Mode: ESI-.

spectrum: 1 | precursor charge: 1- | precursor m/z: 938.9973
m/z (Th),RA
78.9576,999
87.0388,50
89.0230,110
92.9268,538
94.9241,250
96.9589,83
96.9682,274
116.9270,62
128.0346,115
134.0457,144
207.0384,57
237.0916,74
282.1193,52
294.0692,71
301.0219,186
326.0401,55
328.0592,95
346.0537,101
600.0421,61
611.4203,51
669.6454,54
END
No confident match or formula.

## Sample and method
Species named by the depositors: Rattus norvegicus
Acquired on: Thermo Q Exactive HF-X Orbitrap
Preparation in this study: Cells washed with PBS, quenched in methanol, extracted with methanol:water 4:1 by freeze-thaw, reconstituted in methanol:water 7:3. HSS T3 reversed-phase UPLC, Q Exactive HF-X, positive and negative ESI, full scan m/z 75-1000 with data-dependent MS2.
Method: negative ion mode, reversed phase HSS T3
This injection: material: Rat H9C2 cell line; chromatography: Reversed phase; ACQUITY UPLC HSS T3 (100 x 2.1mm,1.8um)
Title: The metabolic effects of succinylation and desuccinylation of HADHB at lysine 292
